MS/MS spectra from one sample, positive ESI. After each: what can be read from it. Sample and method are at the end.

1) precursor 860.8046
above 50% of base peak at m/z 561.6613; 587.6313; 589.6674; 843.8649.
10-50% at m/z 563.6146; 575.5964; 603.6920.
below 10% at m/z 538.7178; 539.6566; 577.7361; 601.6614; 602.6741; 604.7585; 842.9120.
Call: Best ion formula, uncertain: C55H106NO5+. A better scan would help confirm this. Eluted at 4304 s.

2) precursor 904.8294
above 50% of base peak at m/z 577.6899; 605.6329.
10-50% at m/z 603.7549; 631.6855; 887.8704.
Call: Best ion formula, uncertain: C57H110NO6+. A better scan would help confirm this. Eluted at 4303 s.

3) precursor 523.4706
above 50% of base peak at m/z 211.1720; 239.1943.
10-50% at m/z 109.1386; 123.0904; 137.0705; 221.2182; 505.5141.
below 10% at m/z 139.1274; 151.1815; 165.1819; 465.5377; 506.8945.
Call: Composition C33H63O4+; not identified further. A better scan would help confirm this. Much of the strong signal is not assigned to this ion. Eluted at 4299 s.

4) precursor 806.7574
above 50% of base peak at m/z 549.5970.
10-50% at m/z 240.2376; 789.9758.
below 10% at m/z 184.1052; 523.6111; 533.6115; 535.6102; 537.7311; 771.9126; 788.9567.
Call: Best ion formula, uncertain: C51H100NO5+. (p = 0.80). Eluted at 4292 s.
Peaks:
- m/z 549.5970 C38H77O+

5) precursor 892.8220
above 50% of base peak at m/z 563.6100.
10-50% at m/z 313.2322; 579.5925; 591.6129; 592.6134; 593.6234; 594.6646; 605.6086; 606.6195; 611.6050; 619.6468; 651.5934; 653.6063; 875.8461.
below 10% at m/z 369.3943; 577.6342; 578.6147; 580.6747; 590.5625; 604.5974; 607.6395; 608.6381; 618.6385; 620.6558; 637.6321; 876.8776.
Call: Best ion formula, uncertain: C56H108NO6+. Eluted at 4297 s.

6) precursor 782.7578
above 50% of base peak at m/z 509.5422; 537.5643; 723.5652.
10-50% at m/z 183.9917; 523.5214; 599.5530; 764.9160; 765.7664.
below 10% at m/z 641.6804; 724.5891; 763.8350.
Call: Best ion formula, uncertain: C49H100NO5+. A better scan would help confirm this. Eluted at 4297 s.

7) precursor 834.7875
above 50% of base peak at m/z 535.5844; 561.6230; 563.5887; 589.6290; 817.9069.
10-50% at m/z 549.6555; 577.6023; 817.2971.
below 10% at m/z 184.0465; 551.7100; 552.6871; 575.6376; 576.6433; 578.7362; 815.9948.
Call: Best ion formula, uncertain: C53H104NO5+. Eluted at 4296 s.

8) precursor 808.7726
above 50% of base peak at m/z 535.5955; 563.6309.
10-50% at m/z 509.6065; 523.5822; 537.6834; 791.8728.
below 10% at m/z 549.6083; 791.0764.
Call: Best ion formula, uncertain: C51H102NO5+. A better scan would help confirm this. Much of the strong signal is not assigned to this ion. Eluted at 4295 s.

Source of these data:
Organism: Homo sapiens
Acquired on: LTQ Orbitrap Velos
This injection: treatment: icMERS-CoV infection; material: Calu-3 2B4 cells; time: 3 hours; method: lipidomics, positive mode
Project: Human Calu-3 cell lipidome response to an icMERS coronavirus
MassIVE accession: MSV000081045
